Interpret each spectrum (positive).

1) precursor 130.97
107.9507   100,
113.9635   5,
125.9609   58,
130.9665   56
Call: Likely inorganic or metal-containing ion. Elutes at 1.4 min.

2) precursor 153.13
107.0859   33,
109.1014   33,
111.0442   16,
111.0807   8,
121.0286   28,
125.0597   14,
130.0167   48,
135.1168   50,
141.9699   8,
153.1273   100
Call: Formula: undetermined. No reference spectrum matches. Elutes at 1.4 min.

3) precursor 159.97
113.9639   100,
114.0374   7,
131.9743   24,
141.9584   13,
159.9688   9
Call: Formula: undetermined. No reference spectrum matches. Elutes at 1.4 min.

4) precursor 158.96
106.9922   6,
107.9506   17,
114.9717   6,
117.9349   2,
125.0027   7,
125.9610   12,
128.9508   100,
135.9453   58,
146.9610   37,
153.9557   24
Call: Likely inorganic or metal-containing ion. Elutes at 1.4 min.

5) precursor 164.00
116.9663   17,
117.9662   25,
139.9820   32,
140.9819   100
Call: Likely inorganic or metal-containing ion. Elutes at 1.4 min.

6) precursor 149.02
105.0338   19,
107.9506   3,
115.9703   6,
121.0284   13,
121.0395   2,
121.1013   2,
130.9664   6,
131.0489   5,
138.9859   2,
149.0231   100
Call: Formula: undetermined. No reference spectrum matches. Elutes at 1.4 min.

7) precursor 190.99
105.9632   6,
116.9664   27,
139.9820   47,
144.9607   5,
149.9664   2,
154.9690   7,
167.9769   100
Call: Likely inorganic or metal-containing ion. Elutes at 1.4 min.

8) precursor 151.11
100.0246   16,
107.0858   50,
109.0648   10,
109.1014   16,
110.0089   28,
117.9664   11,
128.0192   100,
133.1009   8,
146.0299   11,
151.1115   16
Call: Low-mass fragments fit 109.1014 C8H13+, 107.0858 C8H11+. Formula: undetermined. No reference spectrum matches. Elutes at 1.4 min.

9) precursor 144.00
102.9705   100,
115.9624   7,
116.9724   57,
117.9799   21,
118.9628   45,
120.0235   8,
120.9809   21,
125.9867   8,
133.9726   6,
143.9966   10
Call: Likely inorganic or metal-containing ion. Elutes at 1.4 min.

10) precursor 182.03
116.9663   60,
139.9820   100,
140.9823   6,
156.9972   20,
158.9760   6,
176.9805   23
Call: Likely inorganic or metal-containing ion. Elutes at 1.4 min.

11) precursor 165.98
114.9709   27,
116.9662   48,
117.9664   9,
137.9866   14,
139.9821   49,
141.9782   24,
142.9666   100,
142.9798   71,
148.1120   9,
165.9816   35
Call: Likely inorganic or metal-containing ion. Elutes at 1.4 min.

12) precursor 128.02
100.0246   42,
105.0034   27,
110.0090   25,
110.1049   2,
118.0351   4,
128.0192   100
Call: Formula: undetermined. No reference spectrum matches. Elutes at 1.5 min.

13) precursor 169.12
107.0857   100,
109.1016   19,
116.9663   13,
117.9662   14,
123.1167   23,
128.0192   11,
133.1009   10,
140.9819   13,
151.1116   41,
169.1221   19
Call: Formula: undetermined. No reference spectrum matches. Elutes at 1.5 min.

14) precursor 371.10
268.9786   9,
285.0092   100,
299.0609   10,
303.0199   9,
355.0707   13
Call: Likely siloxane background ion. Elutes at 1.5 min.

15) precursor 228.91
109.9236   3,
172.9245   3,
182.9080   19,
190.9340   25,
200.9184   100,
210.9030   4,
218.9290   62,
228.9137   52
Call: Likely inorganic or metal-containing ion. Elutes at 1.5 min.

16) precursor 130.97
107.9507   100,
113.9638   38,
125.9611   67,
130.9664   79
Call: Likely inorganic or metal-containing ion. Elutes at 1.5 min.

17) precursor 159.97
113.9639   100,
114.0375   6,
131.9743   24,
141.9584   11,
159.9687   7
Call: Likely inorganic or metal-containing ion. Elutes at 1.5 min.

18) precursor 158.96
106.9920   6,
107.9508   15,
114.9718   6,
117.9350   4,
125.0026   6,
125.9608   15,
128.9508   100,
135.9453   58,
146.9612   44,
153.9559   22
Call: Likely inorganic or metal-containing ion. Elutes at 1.5 min.

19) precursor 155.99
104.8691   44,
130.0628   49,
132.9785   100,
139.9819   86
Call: Likely inorganic or metal-containing ion. Elutes at 1.5 min.

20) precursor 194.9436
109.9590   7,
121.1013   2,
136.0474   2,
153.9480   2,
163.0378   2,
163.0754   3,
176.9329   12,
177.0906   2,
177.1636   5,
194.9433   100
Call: Formula: undetermined. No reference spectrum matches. Elutes at 1.5 min.

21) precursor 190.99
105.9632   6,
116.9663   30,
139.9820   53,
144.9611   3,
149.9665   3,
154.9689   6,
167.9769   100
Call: Likely inorganic or metal-containing ion. Elutes at 1.5 min.

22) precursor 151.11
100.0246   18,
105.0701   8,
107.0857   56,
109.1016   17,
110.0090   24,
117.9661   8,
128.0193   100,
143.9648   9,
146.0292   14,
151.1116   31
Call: Low-mass fragments fit 109.1016 C8H13+, 107.0857 C8H11+, 105.0701 C8H9+. Formula: undetermined. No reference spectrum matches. Elutes at 1.5 min.

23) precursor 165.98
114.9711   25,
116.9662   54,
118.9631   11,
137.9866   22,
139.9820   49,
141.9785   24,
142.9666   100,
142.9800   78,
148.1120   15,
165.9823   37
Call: Likely inorganic or metal-containing ion. Elutes at 1.6 min.

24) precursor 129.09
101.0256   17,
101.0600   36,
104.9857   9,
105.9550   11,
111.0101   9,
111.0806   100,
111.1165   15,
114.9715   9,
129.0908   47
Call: Formula: undetermined. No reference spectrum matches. Elutes at 1.6 min.

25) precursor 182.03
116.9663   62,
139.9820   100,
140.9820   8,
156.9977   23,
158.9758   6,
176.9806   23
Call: Likely inorganic or metal-containing ion. Elutes at 1.6 min.

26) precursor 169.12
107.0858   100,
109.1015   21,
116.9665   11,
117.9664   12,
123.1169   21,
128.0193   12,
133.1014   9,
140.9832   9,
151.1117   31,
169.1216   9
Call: Formula: undetermined. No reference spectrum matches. Elutes at 1.6 min.

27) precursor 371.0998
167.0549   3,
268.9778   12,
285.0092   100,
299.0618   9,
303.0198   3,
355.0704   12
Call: Likely siloxane background ion. Elutes at 1.6 min.

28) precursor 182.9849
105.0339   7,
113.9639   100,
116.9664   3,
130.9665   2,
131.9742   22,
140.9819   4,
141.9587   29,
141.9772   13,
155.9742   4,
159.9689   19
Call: Likely inorganic or metal-containing ion. Elutes at 1.6 min.

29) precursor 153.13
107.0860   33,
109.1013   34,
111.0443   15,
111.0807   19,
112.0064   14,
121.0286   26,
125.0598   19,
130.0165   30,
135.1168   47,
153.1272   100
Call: Formula: undetermined. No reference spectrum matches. Elutes at 1.6 min.

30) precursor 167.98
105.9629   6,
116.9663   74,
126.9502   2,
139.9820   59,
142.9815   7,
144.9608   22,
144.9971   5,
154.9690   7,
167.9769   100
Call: Likely inorganic or metal-containing ion. Elutes at 1.6 min.

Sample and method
Instrument: qExactive
Method: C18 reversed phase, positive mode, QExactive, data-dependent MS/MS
Run type: blank
Project: Fermentation Festival Samples GNPS
